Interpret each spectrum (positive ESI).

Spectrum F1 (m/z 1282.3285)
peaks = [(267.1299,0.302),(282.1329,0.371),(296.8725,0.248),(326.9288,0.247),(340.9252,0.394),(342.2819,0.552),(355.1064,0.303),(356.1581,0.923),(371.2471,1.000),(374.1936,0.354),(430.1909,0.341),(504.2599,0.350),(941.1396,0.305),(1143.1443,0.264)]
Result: Ion formula probably C63H58Cl2N9O17+. Eluted at 3934 s.
Assigned peaks: 267.1299 = C8H19N4O6+

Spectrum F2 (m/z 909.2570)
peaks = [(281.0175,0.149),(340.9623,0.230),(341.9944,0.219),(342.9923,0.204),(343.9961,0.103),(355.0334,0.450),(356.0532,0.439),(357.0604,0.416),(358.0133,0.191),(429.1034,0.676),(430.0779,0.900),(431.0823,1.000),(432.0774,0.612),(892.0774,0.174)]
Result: Reads as siloxane background ion. This scan alone may not settle the call. Eluted at 3943 s.

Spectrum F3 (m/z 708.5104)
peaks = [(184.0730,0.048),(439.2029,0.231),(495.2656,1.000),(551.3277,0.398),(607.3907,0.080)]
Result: Tentative formulas, best first: C44H71NO4P+, score 0.11. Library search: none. Eluted at 3979 s.

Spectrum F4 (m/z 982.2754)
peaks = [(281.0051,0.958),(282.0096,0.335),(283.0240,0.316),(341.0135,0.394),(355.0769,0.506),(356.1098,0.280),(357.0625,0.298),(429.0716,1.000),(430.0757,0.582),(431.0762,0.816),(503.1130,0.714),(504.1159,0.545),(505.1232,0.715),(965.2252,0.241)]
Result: Reads as siloxane background ion. This scan alone may not settle the call. Eluted at 4007 s.

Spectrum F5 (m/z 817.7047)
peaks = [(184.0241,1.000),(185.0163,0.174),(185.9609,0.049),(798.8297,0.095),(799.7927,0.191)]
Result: Ion formula probably C47H96N2O6P+. The selected precursor is its M+2 isotope peak. Eluted at 4021 s.

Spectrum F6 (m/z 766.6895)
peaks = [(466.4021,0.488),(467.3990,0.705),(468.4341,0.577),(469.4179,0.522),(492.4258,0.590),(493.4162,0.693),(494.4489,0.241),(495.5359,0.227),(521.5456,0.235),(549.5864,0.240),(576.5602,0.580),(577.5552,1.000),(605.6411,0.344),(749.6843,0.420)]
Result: Ion formula probably C47H92NO6+. Eluted at 4028 s.

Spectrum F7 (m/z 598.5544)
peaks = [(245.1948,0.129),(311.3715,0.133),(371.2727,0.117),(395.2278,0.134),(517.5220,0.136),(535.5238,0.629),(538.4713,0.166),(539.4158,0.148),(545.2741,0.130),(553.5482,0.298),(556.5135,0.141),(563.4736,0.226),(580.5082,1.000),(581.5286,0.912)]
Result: Ion formula probably C40H72NO2+. Eluted at 4040 s.

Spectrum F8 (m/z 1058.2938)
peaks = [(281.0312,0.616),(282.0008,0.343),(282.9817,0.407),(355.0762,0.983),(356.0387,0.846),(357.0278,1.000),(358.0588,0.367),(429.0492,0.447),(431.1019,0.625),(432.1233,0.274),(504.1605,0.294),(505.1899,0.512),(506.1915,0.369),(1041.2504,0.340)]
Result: Reads as siloxane background ion. This scan alone may not settle the call. Eluted at 4065 s.

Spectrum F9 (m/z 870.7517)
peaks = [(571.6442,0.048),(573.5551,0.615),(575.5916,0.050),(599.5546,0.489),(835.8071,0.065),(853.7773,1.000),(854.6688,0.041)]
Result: Ion formula C55H100NO6+; adduct and structure open. This scan alone may not settle the call. Some main peaks are unassigned, so the spectrum may be mixed. Eluted at 4112 s.

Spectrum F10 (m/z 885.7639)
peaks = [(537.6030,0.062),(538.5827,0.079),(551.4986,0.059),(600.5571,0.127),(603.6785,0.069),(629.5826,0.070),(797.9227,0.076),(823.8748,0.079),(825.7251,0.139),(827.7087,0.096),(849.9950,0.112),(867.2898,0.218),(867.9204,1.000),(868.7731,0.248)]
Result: Ion formula probably C55H101N2O6+. This ion alone may not settle the call. Eluted at 4113 s.

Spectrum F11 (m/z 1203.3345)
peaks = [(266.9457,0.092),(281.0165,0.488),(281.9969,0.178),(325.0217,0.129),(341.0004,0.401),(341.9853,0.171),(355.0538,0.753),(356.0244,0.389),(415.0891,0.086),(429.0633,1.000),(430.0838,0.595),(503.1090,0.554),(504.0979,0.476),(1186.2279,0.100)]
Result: Reads as siloxane background ion. This scan alone may not settle the call. Eluted at 4144 s.

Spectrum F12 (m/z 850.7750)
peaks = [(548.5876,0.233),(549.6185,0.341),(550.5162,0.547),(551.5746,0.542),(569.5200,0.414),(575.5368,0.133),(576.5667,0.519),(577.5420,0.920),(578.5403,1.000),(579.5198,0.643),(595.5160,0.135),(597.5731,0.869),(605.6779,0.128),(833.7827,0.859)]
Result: Ion formula probably C53H102NO6+. The selected precursor is its M+2 isotope peak. Eluted at 4153 s.

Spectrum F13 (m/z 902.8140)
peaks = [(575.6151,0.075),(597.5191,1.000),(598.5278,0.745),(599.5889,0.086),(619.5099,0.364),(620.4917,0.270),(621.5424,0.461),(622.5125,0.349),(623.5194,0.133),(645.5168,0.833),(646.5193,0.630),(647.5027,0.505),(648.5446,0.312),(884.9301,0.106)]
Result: Ion formula probably C57H108NO6+. Eluted at 4156 s.

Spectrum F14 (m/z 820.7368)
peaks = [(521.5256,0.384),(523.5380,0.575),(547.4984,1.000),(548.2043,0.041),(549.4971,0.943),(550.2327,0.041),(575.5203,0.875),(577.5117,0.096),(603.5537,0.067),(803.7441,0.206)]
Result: Ion formula probably C51H98NO6+. Eluted at 4158 s.

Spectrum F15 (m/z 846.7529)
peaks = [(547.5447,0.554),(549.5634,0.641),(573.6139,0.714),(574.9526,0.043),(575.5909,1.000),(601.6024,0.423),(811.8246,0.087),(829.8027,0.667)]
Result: Ion formula probably C53H100NO6+. Eluted at 4161 s.

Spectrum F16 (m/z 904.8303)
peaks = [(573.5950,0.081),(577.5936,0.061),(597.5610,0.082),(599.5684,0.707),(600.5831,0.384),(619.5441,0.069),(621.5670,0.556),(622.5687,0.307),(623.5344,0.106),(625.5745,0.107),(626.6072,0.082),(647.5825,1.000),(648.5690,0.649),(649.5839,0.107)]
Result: Ion formula probably C57H110NO6+. Eluted at 4200 s.
Assigned peaks: 573.5950 = C40H77O+ | 577.5936 = C39H77O2+ | 600.5831 = C41H76O2+• | 625.5745 = C39H77O5+ | 626.6072 = C39H80NO4+ | 647.5825 = C41H77NO4+• | 648.5690 = C41H76O5+•

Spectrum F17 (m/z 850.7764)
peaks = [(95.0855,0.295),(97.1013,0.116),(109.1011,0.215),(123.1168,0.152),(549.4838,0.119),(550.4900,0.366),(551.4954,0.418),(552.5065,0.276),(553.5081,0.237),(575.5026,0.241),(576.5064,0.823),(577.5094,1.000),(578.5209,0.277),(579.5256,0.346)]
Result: Ion formula probably C53H102NO6+. The selected precursor is its M+2 isotope peak. Eluted at 4213 s.

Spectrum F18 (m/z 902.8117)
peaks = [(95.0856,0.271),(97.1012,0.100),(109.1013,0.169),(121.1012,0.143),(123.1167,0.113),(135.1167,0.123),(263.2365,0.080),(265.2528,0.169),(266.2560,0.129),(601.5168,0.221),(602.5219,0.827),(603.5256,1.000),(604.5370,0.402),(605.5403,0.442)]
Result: Ion formula probably C57H108NO6+. The call may need more than this one scan. Eluted at 4216 s.

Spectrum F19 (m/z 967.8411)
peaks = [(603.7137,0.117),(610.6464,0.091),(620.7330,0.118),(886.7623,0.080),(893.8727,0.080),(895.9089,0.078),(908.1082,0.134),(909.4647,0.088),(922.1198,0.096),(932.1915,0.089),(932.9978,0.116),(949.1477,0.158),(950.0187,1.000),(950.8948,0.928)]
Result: Ion formula probably C61H111N2O6+. This ion alone may not settle the call. Eluted at 4239 s.

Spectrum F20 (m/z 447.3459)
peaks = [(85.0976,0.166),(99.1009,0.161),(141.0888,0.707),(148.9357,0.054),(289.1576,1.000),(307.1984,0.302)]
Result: Ion formula probably C28H47O4+. Some main peaks are unassigned, so the spectrum may be mixed. Eluted at 4242 s.

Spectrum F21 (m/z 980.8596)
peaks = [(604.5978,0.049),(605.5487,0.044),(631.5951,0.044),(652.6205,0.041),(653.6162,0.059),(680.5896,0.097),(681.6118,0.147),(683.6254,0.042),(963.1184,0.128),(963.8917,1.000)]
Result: Ion formula probably C61H115NNaO6+. This ion alone may not settle the call. Some main peaks are unassigned, so the spectrum may be mixed. Eluted at 4247 s.

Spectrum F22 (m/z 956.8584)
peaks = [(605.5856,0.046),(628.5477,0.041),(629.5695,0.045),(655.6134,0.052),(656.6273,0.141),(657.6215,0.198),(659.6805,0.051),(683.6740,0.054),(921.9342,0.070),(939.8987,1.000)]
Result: Ion formula probably C61H114NO6+. This scan alone may not settle the call. Some main peaks are unassigned, so the spectrum may be mixed. Eluted at 4274 s.

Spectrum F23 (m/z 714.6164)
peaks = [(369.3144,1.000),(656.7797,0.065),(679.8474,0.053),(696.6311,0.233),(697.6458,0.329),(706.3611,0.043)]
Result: Probably CE 22:6, C49H76O2, as [M+NH4]+. This scan alone may not settle the call. Eluted at 4278 s.
Assigned peaks: 369.3144 = C26H41O+

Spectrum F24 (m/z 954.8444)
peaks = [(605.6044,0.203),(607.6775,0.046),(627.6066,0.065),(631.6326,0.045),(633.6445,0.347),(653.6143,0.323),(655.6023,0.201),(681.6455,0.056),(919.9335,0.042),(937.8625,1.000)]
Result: Ion formula probably C61H112NO6+. This scan alone may not settle the call. Eluted at 4296 s.

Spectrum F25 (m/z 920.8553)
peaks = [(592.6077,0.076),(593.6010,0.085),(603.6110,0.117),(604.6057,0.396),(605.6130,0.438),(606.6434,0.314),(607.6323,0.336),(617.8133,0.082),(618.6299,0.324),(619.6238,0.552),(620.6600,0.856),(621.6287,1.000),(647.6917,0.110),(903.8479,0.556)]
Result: Ion formula probably C58H112NO6+. The selected precursor is its M+2 isotope peak. Eluted at 4319 s.

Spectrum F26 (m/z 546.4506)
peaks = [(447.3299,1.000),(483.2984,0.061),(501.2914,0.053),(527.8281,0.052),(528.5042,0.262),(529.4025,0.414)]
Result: Ion formula probably C34H60NO4+. This scan alone may not settle the call. Eluted at 4321 s.

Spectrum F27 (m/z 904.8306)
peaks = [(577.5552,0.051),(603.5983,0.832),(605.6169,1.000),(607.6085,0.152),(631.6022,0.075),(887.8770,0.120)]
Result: Ion formula probably C57H110NO6+. This scan alone may not settle the call. Some main peaks are unassigned, so the spectrum may be mixed. Eluted at 4326 s.

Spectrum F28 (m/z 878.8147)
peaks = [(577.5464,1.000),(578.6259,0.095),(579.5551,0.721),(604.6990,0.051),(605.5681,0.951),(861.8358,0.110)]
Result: Ion formula probably C55H108NO6+. Eluted at 4326 s.

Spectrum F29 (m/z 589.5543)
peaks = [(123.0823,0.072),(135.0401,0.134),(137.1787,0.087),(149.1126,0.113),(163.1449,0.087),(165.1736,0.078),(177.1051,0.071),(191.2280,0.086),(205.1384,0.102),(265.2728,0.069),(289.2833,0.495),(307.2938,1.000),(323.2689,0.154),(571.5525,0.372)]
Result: Ion formula probably C39H73O3+. This scan alone may not settle the call. Some main peaks are unassigned, so the spectrum may be mixed. Eluted at 4334 s.

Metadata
Organism or sample type: Mus musculus
Mass spectrometer: LTQ Orbitrap Velos Pro
Time: 1 days
Material: lung
Method: lipidomics LC-MS/MS positive mode, LTQ Orbitrap Velos Pro
Study: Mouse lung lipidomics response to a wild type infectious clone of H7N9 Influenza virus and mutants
Tags: omics, lipidomics, H7N9
Accession: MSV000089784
